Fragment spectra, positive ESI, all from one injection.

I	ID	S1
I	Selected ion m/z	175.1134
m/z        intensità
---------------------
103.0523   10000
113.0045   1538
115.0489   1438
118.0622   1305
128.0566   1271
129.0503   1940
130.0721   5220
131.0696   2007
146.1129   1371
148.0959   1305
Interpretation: No annotation. RT = 6.5 min

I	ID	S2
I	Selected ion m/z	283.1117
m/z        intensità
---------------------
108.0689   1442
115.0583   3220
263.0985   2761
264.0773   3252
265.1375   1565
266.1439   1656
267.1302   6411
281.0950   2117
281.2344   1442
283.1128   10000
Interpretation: Unassigned. RT = 7.4 min

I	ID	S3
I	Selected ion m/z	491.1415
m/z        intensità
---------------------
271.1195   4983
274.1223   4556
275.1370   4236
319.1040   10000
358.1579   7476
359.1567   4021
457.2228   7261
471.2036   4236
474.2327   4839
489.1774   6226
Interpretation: No annotation. RT = 7.5 min

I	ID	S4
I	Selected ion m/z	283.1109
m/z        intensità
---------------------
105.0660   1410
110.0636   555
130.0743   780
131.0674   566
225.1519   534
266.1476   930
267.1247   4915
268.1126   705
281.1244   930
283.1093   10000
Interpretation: Tentative composition C16H15N2O3+. A better scan would help confirm this. RT = 7.6 min

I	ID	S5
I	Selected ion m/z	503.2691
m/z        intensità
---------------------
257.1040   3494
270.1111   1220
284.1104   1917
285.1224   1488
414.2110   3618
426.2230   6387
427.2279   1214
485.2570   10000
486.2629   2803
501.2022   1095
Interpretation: Candidate ion formulas, none certain: C29H35N4O4+ (93% of fragment height). Neutral losses: H2O to 485.2570. RT = 8.2 min

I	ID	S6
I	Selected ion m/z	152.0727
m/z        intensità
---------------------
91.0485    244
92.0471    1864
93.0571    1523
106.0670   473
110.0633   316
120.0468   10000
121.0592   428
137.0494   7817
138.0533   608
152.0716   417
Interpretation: Composition C8H10NO2+; not identified further. Much of the strong signal is not assigned to this ion. RT = 8.6 min

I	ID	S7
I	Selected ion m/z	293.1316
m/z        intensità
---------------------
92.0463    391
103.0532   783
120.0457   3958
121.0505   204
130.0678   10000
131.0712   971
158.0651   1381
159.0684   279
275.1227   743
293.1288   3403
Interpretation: Candidate ion formulas, none certain: C15H21N2O2S+ (95% of fragment height). RT = 8.7 min

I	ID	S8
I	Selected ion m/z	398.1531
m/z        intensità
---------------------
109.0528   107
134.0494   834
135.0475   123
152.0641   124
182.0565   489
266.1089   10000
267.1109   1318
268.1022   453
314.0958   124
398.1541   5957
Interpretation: Ion C16H24N5O5S+, likely [M+H]+ of C16H23N5O5S; structure open. Likely class: Purine nucleosides. RT = 9.3 min.
Peak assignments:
- m/z 398.1541 precursor
- m/z 266.1089 C11H16N5OS+
- m/z 182.0565 C7H8N3O3+
Structure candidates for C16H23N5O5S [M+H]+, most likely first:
- 2-Methylthioribosyl-trans-zeatin, CSc1nc(NCC=C(C)CO)c2ncn(C3OC(CO)C(O)C3O)c2n1 0.15
- CSc1nc(NC(O)C=C(C)C)c2ncn(C3OC(CO)C(O)C3O)c2n1 0.11
- none of these 0.74

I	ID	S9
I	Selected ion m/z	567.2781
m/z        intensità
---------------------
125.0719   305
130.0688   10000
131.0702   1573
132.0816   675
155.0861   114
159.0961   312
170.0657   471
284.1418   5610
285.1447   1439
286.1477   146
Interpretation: Composition C32H35N6O4+; not identified further. Much of the strong signal is not assigned to this ion. RT = 9.4 min

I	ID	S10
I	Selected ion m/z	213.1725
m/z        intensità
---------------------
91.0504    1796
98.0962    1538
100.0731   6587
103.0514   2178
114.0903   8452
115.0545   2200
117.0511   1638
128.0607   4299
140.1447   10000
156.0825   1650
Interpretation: Candidate ion formulas, none certain: C10H21N4O+ (57% of fragment height). By mass alone: 140.1447 C9H18N+, 98.0962 C6H12N+. RT = 9.5 min

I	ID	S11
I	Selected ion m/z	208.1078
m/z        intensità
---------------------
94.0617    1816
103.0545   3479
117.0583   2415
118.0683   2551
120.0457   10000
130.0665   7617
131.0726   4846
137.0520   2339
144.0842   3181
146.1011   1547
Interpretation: Candidate ion formulas, none certain: C10H14N3O2+ (72% of fragment height). RT = 9.8 min

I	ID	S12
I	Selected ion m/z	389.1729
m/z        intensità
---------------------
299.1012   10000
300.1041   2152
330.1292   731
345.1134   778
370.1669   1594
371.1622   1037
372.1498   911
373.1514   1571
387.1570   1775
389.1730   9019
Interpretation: Candidate ion formulas, none certain: C20H25N2O6+ (70% of fragment height); C17H29N2O6S+ (79% of fragment height). The first would be C20H24N2O6 as [M+H]+. Under C20H25N2O6+: assigned ions: 371.1622 C20H23N2O5+, 299.1012 C16H15N2O4+. Neutral losses: H2O to 371.1622. RT = 10.0 min

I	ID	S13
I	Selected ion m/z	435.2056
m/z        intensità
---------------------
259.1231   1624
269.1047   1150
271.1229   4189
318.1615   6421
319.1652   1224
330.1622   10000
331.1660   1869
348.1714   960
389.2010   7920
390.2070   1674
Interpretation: Candidate ion formulas, none certain: C24H27N4O4+ (94% of fragment height). Neutral losses: CH2O2 to 389.2010. RT = 10.2 min

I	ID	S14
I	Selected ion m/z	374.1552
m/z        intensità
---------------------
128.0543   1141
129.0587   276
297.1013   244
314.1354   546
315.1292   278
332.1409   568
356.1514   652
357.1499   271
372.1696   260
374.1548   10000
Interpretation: Tentative composition C19H21FN3O4+. A better scan would help confirm this. RT = 10.3 min

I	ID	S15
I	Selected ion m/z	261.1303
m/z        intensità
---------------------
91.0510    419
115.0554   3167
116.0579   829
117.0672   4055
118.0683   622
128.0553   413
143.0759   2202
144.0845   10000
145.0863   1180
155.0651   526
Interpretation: Candidate ion formulas, none certain: C11H21N2O3S+ (96% of fragment height). RT = 10.4 min

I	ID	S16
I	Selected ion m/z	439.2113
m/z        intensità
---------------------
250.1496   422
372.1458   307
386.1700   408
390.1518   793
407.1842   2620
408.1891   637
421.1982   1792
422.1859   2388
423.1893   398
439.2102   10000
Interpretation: Neutral losses: NH3 to 422.1859, H2O to 421.1982, CH4O to 407.1842. RT = 10.8 min

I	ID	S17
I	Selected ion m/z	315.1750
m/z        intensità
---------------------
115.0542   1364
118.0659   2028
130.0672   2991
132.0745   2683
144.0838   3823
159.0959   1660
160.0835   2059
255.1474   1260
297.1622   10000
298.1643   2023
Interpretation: Candidate ion formulas, none certain: C15H27N2O3S+ (73% of fragment height). Neutral losses: H2O to 297.1622. RT = 12.0 min

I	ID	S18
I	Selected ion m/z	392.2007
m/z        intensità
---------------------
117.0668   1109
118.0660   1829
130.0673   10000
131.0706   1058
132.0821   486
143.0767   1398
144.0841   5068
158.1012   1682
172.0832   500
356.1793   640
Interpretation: Candidate ion formulas, none certain: C20H30N3O3S+ (97% of fragment height). RT = 12.4 min

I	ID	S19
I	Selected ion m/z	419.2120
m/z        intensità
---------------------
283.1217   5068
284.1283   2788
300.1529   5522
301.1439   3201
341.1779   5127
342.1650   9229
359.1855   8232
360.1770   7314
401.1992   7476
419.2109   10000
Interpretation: Neutral losses: H2O to 401.1992. RT = 12.6 min

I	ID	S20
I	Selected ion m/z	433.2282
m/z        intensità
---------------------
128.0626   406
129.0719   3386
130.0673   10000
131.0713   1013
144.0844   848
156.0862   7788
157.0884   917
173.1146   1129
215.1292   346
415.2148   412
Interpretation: Candidate ion formulas, none certain: C22H33N4O3S+ (100% of fragment height). RT = 13.6 min

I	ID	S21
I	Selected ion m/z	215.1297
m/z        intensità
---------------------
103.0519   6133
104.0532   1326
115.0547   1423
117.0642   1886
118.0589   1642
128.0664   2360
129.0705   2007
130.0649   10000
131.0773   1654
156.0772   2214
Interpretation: No confident match or formula. RT = 13.7 min

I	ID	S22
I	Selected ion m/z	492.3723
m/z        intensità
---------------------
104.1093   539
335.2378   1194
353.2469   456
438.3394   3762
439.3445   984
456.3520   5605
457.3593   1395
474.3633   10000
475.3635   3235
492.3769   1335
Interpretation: Ion C29H50NO5+, likely [M+H]+ of C29H49NO5; structure open. Likely class: Steroids and steroid derivatives. RT = 13.8 min.
Peak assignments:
- m/z 474.3633 C29H48NO4+ (loss of H2O)
- m/z 456.3520 C29H46NO3+ (loss of 2 H2O)
- m/z 438.3394 C29H44NO2+ (loss of 3 H2O)

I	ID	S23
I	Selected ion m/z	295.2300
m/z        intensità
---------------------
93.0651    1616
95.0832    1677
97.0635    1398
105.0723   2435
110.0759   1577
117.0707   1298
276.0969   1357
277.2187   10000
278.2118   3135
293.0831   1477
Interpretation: Tentative composition C18H31O3+. A better scan would help confirm this. Much of the strong signal is not assigned to this ion. RT = 14.1 min

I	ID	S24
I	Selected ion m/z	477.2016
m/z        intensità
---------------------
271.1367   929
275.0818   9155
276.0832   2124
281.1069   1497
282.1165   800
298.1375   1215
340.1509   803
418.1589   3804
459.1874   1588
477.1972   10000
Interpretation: Candidate ion formulas, none certain: C22H29N4O8+ (90% of fragment height); C25H30N2NaO6+ (95% of fragment height). Neutral losses: H2O to 459.1874. RT = 14.2 min

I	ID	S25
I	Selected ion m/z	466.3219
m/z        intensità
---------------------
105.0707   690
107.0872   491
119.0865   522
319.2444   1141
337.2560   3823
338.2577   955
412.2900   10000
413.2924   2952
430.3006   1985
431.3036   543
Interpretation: Tentatively glycocholic acid, CC(CCC(=O)NCC(=O)O)C1CCC2C3C(O)CC4CC(O)CCC4(C)C3CC(O)C12C (C26H43NO6, [M+H]+). Likely class: Steroids and steroid derivatives. RT = 14.3 min.
Peak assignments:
- m/z 430.3006 C26H40NO4+ (loss of 2 H2O)
- m/z 412.2900 C26H38NO3+ (loss of 3 H2O)
- m/z 319.2444 C24H31+
- m/z 119.0865 C9H11+
- m/z 107.0872 C8H11+
- m/z 105.0707 C8H9+
Structure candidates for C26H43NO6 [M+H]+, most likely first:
- glycocholic acid, CC(CCC(=O)NCC(=O)O)C1CCC2C3C(O)CC4CC(O)CCC4(C)C3CC(O)C12C 0.52
- CC(CCC(=O)NCC(=O)O)C1CCC2C3(O)CCC4CC(O)CCC4(C)C3CC(O)C12C 0.12
- none of these 0.36

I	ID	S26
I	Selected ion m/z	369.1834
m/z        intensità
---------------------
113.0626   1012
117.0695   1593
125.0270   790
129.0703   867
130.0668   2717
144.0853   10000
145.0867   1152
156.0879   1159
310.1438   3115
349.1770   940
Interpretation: Ion C21H25N2O4+, likely [M+H]+ of C21H24N2O4; structure open. Much of the strong signal is not assigned to this ion. RT = 14.4 min

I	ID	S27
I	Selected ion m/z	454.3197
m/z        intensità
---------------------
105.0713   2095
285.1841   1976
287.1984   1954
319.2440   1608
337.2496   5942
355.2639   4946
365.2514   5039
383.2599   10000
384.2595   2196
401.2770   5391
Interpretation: Tentative composition C25H44NO6+. RT = 14.6 min.
Peak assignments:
- m/z 383.2599 C25H35O3+ (loss of H9NO3)
- m/z 365.2514 C25H33O2+ (loss of H11NO4)
- m/z 355.2639 C24H35O2+ (loss of CH9NO4)
- m/z 337.2496 C24H33O+
- m/z 319.2440 C24H31+
- m/z 105.0713 C8H9+

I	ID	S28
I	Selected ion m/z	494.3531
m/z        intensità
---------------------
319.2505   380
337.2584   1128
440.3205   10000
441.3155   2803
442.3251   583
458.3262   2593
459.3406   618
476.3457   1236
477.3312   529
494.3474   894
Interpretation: Ion C28H48NO6+, likely [M+H]+ of C28H47NO6; structure open. RT = 14.7 min.
Peak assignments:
- m/z 494.3474 precursor
- m/z 458.3262 C28H44NO4+ (loss of 2 H2O)
- m/z 440.3205 C28H42NO3+ (loss of 3 H2O)
- m/z 337.2584 C17H37O6+
Structure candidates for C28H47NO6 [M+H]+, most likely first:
- CCOC(=O)CNC(=O)CCC(C)C1CCC2C3C(O)CC4CC(O)CCC4(C)C3CC(O)C12C 0.19
- none of these 0.81

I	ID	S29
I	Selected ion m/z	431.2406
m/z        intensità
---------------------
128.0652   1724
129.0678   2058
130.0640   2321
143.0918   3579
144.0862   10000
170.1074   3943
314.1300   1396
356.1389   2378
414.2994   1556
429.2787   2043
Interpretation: Unknown. RT = 14.7 min

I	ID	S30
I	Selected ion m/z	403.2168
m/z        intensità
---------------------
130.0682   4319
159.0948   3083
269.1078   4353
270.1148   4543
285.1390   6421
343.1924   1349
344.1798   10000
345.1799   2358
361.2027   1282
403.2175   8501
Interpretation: Neutral losses: C2H2O to 361.2027, C2H4O2 to 343.1924. RT = 14.7 min

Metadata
Organism: Micromonospora craterilacus
Instrument: micrOTOF-Q II
Preparation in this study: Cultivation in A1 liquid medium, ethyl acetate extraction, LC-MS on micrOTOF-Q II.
Run details: material: culture extract; medium: A1 liquid medium; extract: ethyl acetate
Study: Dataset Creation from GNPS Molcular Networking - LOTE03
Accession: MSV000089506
